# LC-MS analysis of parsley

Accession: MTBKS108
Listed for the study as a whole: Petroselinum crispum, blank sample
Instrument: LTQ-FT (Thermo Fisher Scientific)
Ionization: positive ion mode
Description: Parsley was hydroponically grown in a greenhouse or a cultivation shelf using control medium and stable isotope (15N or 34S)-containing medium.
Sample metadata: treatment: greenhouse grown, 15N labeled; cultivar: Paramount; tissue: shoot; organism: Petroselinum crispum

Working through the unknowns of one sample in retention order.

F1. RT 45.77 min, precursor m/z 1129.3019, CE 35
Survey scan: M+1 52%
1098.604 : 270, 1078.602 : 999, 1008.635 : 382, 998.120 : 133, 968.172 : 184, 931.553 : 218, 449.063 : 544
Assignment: Best ion formula, uncertain: C52H57O28+. Another ion of the same compound would help confirm this. Some main peaks are unassigned, so the spectrum may be mixed.

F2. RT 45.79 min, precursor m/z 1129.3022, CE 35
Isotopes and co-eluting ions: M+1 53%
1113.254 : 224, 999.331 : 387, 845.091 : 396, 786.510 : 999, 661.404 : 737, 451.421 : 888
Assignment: Best ion formula, uncertain: C52H57O28+. Another ion of the same compound would help confirm this. Some main peaks are unassigned, so the spectrum may be mixed.

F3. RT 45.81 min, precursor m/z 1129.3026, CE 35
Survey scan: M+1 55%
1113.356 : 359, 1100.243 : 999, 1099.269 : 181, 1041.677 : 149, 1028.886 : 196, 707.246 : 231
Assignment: The ion is C52H57O28+. Another ion of the same compound would help confirm this. Some main peaks are unassigned, so the spectrum may be mixed.

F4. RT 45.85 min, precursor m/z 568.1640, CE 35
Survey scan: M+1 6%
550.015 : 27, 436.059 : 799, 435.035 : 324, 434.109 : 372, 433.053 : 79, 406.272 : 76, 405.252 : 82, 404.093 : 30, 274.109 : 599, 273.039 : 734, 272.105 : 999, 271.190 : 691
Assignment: No confident formula. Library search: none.

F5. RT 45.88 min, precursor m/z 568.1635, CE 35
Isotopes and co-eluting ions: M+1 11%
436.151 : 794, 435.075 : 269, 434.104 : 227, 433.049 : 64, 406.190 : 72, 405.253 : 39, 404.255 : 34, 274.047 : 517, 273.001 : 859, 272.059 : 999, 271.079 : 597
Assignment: Formula candidates: C24H35NNaO9S2+ (score 0.22, explains 95%). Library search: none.

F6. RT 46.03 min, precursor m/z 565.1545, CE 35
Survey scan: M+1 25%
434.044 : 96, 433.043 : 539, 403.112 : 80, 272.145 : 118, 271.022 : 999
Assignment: Best ion formula, uncertain: C26H29O14+. A better scan would help confirm this.

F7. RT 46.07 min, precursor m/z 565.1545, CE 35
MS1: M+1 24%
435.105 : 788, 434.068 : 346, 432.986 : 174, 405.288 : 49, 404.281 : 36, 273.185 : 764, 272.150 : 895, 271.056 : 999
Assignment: Best ion formula, uncertain: C26H29O14+.

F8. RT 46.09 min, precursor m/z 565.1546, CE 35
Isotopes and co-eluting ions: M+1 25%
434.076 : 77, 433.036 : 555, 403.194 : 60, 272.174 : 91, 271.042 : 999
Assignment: Best ion formula, uncertain: C26H29O14+. A better scan would help confirm this.

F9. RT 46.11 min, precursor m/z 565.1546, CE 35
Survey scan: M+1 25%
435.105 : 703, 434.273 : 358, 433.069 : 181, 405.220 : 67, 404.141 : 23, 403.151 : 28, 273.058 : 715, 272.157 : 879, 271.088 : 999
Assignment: Best ion formula, uncertain: C26H29O14+. A better scan would help confirm this.

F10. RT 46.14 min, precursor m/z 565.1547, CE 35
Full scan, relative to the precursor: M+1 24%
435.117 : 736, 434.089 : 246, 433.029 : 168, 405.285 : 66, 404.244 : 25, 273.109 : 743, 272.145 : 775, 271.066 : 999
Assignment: Best ion formula, uncertain: C26H29O14+. A better scan would help confirm this. Some main peaks are unassigned, so the spectrum may be mixed.

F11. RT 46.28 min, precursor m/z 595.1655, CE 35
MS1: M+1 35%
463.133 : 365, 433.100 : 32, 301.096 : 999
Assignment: The ion is C27H31O15+. A better scan would help confirm this. Some main peaks are unassigned, so the spectrum may be mixed.

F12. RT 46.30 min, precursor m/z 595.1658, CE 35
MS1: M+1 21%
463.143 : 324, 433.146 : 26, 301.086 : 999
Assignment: Best ion formula, uncertain: C27H31O15+.
Peak assignments: 463.143 C19H27O13+; 301.086 C20H13O3+

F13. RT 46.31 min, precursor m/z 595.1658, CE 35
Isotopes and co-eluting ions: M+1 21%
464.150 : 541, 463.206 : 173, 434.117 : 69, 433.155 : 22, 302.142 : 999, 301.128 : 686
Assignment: The ion is C27H31O15+. A better scan would help confirm this.

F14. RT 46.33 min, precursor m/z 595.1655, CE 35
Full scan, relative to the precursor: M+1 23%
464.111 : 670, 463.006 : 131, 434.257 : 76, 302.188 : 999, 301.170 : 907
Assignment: The ion is C27H31O15+. A better scan would help confirm this.
Peak assignments: 464.111 C25H20O9+•; 302.188 C19H26O3+•

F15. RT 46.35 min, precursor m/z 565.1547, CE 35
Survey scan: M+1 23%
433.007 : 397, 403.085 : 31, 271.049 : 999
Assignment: Best ion formula, uncertain: C26H29O14+. A better scan would help confirm this. Some main peaks are unassigned, so the spectrum may be mixed.

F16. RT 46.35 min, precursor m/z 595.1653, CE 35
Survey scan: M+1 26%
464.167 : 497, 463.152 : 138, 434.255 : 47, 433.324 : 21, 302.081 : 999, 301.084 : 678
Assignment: The ion is C27H31O15+. A better scan would help confirm this.

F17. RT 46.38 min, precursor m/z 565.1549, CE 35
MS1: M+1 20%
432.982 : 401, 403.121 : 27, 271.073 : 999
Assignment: Best ion formula, uncertain: C26H29O14+. A better scan would help confirm this.

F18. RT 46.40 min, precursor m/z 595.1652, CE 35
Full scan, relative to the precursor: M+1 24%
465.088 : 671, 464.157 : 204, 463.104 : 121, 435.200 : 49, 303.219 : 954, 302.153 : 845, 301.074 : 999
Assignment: Best ion formula, uncertain: C27H31O15+. A better scan would help confirm this.

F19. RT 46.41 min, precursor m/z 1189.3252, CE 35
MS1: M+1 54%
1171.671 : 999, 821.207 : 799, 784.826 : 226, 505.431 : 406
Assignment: Best ion formula, uncertain: C54H61O30+. A better scan would help confirm this. Some main peaks are unassigned, so the spectrum may be mixed.

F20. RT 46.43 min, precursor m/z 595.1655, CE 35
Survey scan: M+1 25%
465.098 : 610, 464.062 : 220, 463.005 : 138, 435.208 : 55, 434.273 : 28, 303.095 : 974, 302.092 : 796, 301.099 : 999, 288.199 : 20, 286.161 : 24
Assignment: The ion is C27H31O15+. A better scan would help confirm this.

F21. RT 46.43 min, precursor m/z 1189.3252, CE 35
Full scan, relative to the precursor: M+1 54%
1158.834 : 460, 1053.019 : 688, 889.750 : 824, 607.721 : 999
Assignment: Best ion formula, uncertain: C54H61O30+. A better scan would help confirm this. Some main peaks are unassigned, so the spectrum may be mixed.

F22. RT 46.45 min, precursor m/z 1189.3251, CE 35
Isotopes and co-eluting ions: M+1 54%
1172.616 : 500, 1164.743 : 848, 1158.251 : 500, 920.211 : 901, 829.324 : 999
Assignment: Best ion formula, uncertain: C54H61O30+. A better scan would help confirm this.
Peak assignments: 920.211 C37H44O27+•

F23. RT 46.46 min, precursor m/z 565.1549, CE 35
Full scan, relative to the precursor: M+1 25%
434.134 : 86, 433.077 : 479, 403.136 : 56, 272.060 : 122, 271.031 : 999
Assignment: Best ion formula, uncertain: C26H29O14+. A better scan would help confirm this.

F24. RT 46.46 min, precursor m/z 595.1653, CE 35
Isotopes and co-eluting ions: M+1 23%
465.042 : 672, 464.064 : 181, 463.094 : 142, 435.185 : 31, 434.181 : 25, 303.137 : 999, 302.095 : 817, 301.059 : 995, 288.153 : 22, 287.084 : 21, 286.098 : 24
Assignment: The ion is C27H31O15+. A better scan would help confirm this. Some main peaks are unassigned, so the spectrum may be mixed.

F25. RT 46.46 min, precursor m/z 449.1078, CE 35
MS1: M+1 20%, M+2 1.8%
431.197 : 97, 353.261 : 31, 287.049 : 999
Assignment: The ion is C21H21O11+. Some main peaks are unassigned, so the spectrum may be mixed.
